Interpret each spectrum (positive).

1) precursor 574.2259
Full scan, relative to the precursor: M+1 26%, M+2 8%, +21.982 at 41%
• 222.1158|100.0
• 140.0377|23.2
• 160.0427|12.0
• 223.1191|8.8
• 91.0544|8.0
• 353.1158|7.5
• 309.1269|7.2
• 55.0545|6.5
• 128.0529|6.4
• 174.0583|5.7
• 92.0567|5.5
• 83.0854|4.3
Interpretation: Small ions: 91.0544 C7H7+, 55.0545 C4H7+. No confident formula. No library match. It comes off at 8.5 min. CE 53.

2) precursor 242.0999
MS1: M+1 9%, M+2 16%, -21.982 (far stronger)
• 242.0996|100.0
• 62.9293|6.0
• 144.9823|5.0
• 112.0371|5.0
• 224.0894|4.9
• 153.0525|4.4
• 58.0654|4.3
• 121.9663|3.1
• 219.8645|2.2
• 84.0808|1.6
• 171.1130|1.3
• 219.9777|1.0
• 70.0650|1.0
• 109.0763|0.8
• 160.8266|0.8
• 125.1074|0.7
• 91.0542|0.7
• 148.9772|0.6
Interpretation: The ion is C9H17NNaO5+. It comes off at 8.5 min. CE 53.

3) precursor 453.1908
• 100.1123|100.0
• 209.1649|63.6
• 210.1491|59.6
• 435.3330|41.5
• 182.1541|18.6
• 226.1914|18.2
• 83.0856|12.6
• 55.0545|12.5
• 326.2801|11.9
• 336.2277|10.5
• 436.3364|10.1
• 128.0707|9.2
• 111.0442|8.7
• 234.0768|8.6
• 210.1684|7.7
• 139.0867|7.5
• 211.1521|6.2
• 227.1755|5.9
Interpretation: Small ions: 139.0867 C7H11N2O+, 128.0707 C6H10NO2+, 111.0442 C6H7O2+, 100.1123 C6H14N+, 83.0856 C6H11+, 55.0545 C4H7+. No confident formula. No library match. The spectrum may be mixed. It comes off at 8.5 min. CE 53.

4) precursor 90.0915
• 72.0809|100.0 "C4H10N+ (H2O lost)"
• 90.0915|55.6 "C4H12NO+ precursor"
• 72.0445|13.8
• 70.0652|8.1
• 73.0842|4.8
• 61.0019|4.2
Interpretation: Tentatively Dimethylethanolamine, CN(C)CCO or a related isomer (C4H11NO, [M+H]+). Likely class: Organonitrogen compounds. The spectrum may be mixed. It comes off at 8.5 min. CE 53.
Chance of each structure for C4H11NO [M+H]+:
  Dimethylethanolamine, CN(C)CCO: 44%
  other: 56%

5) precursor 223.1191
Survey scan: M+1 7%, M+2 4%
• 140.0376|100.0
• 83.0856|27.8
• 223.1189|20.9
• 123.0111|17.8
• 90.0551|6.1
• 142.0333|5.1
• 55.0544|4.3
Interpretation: Small ions: 90.0551 C3H8NO2+, 83.0856 C6H11+. No confident formula. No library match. It comes off at 8.5 min. CE 53.

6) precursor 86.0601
• 86.0601|100.0 "C4H8NO+ precursor"
• 69.0336|6.8 "C4H5O+ (NH3 lost)"
• 68.0495|1.0 "C4H6N+ (H2O lost)"
• 58.0653|0.6 "C3H8N+ (CO lost)"
Interpretation: Tentatively 2-Pyrrolidinone, OC1=NCCC1 (C4H7NO, [M+H]+). It comes off at 8.5 min. CE 53.
Chance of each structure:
  2-Pyrrolidinone, OC1=NCCC1 as [M+H]+: 67%
  gamma-Aminobutyric acid, NCCCC(=O)O as [M+H-H2O]+: 5%
  other: 28%

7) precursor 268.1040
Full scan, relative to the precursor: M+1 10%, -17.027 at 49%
• 136.0619|100.0 "C5H6N5+ (C5H8O4 lost)"
• 222.1157|85.5
• 268.1038|22.8 "C10H14N5O4+ precursor"
• 140.0376|19.3
• 223.1192|11.3
• 119.0353|7.9 "C5H3N4+ (C5H11NO4 lost)"
• 137.0663|4.7
• 137.0462|4.3 "C5H5N4O+ (C5H9NO3 lost)"
• 224.1103|4.2
Interpretation: Tentatively Adenosine, Nc1ncnc2c1ncn2C1OC(CO)C(O)C1O or a related isomer (C10H13N5O4, [M+H]+). Likely class: Purine nucleosides. It comes off at 8.5 min. CE 53.
Chance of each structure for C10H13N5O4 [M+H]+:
  Adenosine, Nc1ncnc2c1ncn2C1OC(CO)C(O)C1O: 23%
  2-(6-aminopurin-9-yl)-5-methoxyoxolane-3,4-diol, COC1OC(n2cnc3c(N)ncnc32)C(O)C1O: 9%
  2-(hydroxymethyl)-5-(2-imino-1H-purin-9-yl)oxolane-3,4-diol, N=c1nc2c(c[nH]1)ncn2C1OC(CO)C(O)C1O: 4%
  other: 64%

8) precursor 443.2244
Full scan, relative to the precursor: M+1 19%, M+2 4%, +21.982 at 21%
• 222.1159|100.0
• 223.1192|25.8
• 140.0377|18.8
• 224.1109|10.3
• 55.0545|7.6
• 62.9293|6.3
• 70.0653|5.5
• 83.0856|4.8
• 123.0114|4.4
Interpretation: Possibly a dimer of the ion at 222.1159. Small ions: 70.0653 C4H8N+, 55.0545 C4H7+. No confident formula. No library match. It comes off at 8.5 min. CE 53.

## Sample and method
Mass spectrometer: Thermo Q Exactive Orbitrap
Study design: Ovarian cancer cell lines OVCAR-5 and CaOV3 and their carboplatin-resistant derivatives were compared by untargeted metabolomics to find features of chemoresistance. Media-only controls, extraction blanks and pooled QCs were also run.
Method: MS/MS positive mode
Run type: pooled QC
Sample: material: Cultured cells; chromatography: HILIC; SeQuant ZIC-pHILIC (150 x 4.2 mm, 5 um)
Dataset: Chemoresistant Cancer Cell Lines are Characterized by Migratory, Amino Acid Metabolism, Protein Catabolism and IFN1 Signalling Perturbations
